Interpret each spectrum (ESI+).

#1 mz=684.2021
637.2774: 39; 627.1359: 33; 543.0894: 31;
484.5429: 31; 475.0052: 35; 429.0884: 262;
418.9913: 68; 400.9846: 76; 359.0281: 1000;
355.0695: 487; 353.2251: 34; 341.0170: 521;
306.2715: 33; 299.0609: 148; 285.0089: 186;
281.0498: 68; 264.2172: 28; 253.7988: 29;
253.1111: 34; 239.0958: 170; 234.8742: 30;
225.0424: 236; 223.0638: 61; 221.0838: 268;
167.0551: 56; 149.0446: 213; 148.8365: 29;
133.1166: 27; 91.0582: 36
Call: Reads as siloxane background ion. Eluted at 148 s.

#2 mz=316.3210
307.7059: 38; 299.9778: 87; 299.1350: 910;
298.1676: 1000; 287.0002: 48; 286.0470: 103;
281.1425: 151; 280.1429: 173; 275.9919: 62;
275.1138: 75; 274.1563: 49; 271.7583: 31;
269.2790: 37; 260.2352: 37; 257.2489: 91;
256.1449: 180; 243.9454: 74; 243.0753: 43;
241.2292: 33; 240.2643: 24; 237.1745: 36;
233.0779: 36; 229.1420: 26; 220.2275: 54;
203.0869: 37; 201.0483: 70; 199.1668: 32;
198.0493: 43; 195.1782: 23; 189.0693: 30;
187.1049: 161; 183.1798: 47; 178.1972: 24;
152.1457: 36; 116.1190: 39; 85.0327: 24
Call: Best ion formula, uncertain: C19H42NO2+. Some main peaks are unassigned, so the spectrum may be mixed. Eluted at 154 s.

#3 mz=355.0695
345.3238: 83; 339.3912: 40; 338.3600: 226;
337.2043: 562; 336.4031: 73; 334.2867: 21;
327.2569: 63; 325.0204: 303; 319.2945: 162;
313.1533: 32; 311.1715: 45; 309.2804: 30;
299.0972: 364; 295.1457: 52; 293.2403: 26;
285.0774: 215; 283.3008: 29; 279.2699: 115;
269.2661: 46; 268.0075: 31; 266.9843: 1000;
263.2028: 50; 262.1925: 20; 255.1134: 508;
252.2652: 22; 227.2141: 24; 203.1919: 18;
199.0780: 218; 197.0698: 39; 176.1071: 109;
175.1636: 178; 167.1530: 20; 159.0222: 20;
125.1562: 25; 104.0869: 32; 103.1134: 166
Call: Reads as siloxane background ion. This scan alone may not settle the call. Eluted at 196 s.

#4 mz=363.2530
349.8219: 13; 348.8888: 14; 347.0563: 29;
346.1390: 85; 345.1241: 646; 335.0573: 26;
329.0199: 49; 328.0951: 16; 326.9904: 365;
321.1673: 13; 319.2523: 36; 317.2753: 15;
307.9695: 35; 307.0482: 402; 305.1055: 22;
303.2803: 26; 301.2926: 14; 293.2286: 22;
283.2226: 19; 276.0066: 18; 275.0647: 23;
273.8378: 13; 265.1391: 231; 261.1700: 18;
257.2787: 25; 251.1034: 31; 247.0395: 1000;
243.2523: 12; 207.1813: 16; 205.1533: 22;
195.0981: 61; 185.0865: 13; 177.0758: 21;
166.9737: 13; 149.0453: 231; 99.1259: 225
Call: Best ion formula, uncertain: C22H35O4+. This scan alone may not settle the call. Some main peaks are unassigned, so the spectrum may be mixed. Eluted at 144 s.

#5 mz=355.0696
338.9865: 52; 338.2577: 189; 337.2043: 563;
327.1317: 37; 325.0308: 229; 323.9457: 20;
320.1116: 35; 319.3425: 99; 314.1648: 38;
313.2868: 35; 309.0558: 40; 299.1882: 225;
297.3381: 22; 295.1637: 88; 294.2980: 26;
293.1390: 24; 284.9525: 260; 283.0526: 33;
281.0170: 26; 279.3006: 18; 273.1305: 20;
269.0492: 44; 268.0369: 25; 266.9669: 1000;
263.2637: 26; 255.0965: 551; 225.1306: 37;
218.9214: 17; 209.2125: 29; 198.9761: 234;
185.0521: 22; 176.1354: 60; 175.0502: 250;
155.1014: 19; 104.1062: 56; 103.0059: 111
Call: Reads as siloxane background ion. This scan alone may not settle the call. Eluted at 132 s.

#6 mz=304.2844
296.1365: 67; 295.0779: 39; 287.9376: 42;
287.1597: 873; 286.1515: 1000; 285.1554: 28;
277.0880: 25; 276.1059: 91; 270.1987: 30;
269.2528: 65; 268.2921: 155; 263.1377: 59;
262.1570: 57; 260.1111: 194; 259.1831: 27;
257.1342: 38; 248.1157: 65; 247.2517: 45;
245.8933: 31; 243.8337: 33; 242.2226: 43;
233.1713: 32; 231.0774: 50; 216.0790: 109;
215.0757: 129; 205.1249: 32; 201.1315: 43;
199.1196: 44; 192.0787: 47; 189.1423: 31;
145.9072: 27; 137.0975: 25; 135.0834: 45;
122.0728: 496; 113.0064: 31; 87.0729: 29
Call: Composition C17H38NO3+; not identified further. This scan alone may not settle the call. Some main peaks are unassigned, so the spectrum may be mixed. Eluted at 166 s.

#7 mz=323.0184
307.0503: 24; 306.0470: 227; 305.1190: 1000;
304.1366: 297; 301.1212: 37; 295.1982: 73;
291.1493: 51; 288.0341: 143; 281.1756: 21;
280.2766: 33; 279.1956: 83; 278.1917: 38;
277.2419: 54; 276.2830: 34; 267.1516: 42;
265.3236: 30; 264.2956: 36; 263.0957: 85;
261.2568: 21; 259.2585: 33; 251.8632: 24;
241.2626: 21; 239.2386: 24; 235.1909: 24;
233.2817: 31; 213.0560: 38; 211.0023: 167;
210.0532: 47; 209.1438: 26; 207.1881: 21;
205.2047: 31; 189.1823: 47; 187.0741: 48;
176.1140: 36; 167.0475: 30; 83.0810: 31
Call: Best ion formula, uncertain: C9H13N2O7P2+. This scan alone may not settle the call. Some main peaks are unassigned, so the spectrum may be mixed. Eluted at 159 s.

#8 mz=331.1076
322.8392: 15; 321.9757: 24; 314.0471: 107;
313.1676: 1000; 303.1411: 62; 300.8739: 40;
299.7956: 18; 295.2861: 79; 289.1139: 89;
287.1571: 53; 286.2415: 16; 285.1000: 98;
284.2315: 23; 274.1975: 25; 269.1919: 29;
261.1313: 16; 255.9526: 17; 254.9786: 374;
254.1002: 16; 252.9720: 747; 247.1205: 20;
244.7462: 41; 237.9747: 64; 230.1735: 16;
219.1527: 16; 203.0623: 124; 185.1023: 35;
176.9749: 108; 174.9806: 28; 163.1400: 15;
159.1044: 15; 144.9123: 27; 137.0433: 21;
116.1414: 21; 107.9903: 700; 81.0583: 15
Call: Best ion formula, uncertain: C20H15N2O3+. This scan alone may not settle the call. Some main peaks are unassigned, so the spectrum may be mixed. Eluted at 187 s.

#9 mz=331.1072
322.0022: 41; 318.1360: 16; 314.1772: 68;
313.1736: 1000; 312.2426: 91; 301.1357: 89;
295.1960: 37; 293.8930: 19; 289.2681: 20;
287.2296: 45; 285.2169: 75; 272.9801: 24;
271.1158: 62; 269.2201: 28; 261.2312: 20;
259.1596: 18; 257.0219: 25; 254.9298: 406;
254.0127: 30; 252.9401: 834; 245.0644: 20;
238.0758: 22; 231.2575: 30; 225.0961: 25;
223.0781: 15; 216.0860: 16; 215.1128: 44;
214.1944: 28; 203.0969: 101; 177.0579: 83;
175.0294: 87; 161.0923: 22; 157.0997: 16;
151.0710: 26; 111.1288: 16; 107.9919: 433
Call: Best ion formula, uncertain: C20H15N2O3+. This scan alone may not settle the call. Some main peaks are unassigned, so the spectrum may be mixed. Eluted at 120 s.

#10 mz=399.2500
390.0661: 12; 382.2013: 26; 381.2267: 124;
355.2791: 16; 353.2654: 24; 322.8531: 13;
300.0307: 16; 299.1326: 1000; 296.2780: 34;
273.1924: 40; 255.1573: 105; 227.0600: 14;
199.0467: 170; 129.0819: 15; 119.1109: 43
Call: Composition C18H40O7P+; not identified further. This scan alone may not settle the call. Some main peaks are unassigned, so the spectrum may be mixed. Eluted at 121 s.

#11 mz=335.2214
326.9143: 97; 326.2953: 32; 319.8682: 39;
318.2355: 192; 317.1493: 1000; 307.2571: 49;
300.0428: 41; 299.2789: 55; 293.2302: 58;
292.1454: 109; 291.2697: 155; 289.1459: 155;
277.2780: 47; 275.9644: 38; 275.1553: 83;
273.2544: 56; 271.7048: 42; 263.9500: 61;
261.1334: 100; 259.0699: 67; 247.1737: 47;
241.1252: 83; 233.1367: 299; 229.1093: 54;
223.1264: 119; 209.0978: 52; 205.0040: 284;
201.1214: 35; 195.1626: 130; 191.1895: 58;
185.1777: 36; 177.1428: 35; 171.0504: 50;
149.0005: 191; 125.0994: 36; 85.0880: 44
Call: Best ion formula, uncertain: C20H31O4+. This scan alone may not settle the call. Some main peaks are unassigned, so the spectrum may be mixed. Eluted at 142 s.

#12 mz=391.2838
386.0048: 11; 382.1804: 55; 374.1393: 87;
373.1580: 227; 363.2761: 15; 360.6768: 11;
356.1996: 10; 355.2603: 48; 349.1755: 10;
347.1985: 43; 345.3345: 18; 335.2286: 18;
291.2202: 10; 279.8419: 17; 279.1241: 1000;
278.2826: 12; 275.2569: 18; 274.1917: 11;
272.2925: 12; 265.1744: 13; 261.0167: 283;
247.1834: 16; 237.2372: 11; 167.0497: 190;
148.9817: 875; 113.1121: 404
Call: Best ion formula, uncertain: C24H39O4+. This scan alone may not settle the call. Some main peaks are unassigned, so the spectrum may be mixed. Eluted at 190 s.

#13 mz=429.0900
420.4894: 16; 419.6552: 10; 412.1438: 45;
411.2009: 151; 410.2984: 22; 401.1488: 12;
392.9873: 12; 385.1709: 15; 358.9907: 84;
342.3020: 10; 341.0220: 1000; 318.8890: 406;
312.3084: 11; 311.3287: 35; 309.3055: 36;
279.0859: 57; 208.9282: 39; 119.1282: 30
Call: Reads as siloxane background ion. This scan alone may not settle the call. Eluted at 162 s.

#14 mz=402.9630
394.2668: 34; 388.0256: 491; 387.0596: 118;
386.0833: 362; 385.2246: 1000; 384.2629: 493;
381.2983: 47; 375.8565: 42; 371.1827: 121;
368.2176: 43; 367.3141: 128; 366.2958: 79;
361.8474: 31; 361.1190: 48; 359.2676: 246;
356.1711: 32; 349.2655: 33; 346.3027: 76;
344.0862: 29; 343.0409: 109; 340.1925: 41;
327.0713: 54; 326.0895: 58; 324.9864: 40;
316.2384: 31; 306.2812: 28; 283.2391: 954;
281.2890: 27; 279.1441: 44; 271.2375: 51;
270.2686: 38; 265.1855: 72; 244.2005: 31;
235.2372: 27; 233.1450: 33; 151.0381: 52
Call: Reads as inorganic or metal-containing ion. This scan alone may not settle the call. Eluted at 123 s.

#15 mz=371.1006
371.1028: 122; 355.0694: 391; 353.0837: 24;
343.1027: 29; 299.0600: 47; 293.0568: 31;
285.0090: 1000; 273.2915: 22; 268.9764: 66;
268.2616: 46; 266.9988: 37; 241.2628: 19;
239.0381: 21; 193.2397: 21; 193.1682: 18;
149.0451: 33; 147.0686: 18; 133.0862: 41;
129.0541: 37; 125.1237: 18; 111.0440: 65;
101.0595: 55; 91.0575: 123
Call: Low-mass fragments fit 111.0440 C6H7O2+, 101.0595 C5H9O2+. Eluted at 197 s.

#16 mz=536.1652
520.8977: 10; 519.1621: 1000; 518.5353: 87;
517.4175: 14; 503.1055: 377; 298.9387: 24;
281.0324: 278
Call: Reads as siloxane background ion. This scan alone may not settle the call. Eluted at 139 s.

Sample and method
Source: Homo sapiens
Mass spectrometer: LTQ Orbitrap Velos
Preparation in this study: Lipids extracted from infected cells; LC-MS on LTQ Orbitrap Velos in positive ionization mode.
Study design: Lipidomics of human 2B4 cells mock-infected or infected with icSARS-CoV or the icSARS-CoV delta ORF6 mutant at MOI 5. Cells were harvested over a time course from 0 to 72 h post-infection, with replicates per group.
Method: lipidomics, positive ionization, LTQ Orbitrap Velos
Time: 72 h post-infection
Material: cells
Strain: 2B4
Dose: MOI 5
Treatment: icSARS-CoV infection
Dataset: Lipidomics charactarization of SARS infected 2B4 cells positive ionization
